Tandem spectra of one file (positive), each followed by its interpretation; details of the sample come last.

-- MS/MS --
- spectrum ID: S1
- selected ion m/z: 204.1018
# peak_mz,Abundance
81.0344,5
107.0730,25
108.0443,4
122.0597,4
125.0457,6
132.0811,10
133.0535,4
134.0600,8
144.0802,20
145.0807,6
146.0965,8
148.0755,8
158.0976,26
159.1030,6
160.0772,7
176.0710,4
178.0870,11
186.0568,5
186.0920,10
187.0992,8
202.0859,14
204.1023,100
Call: The ion is C12H14NO2+. Confidence 0.99. Retention 0.4 min.
Chance of each structure for C12H13NO2 [M+H]+: Cc1ccc(Cc2ccc(CO)o2)cn1 (in silico) (0.11); not listed (0.89)
Peaks: 81.0344 C5H5O+; 107.0730 C7H9N+•; 108.0443 C6H6NO+ (loss of C6H8O); 122.0597 C7H8NO+ (loss of C5H6O); 132.0811 C9H10N+ (loss of C3H4O2); 134.0600 C8H8NO+ (loss of C4H6O); 144.0802 C10H10N+ (loss of C2H4O2); 146.0965 C10H12N+ (loss of C2H2O2); 148.0755 C9H10NO+ (loss of C3H4O); 176.0710 C10H10NO2+ (loss of C2H4); 178.0870 C10H12NO2+ (loss of C2H2); 186.0920 C12H12NO+ (loss of H2O); 187.0992 C12H13NO+•; 204.1023 C12H14NO2+ precursor

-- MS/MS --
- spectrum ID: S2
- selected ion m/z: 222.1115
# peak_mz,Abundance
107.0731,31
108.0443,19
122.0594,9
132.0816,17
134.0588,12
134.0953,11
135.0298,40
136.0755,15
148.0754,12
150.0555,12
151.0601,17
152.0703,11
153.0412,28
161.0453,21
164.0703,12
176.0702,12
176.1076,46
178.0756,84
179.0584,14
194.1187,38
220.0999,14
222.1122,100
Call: Likely formula C12H15NO3 ([M+H]+, ion C12H16NO3+). Confidence 0.84. Retention 0.4 min.
Peaks: 107.0731 C7H9N+•; 108.0443 C6H6NO+; 122.0594 C7H8NO+; 132.0816 C9H10N+ (loss of C3H6O3); 136.0755 C8H10NO+ (loss of C4H6O2); 148.0754 C9H10NO+ (loss of C3H6O2); 150.0555 C8H8NO2+ (loss of C4H8O); 152.0703 C8H10NO2+ (loss of C4H6O); 153.0412 C7H7NO3+•; 164.0703 C9H10NO2+ (loss of C3H6O); 176.0702 C10H10NO2+ (loss of C2H6O); 176.1076 C11H14NO+ (loss of CH2O2); 179.0584 C9H9NO3+•; 194.1187 C11H16NO2+ (loss of CO); 222.1122 C12H16NO3+ precursor

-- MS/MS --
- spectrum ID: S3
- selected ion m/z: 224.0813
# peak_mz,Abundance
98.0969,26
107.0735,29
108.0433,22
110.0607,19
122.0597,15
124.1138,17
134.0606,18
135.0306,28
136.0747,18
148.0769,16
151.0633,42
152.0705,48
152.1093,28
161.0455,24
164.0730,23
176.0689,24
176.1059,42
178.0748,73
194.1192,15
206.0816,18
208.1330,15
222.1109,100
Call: Mass differences fit CH2O2 to 178.0748. Retention 0.4 min.

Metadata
Source given for the study: food metagenome
Instrument: maXis
Method: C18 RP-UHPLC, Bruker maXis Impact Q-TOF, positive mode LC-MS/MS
Extract: ethanol
Material: food and beverage
Project: Global Foodomics dataset 3500
Tags: food
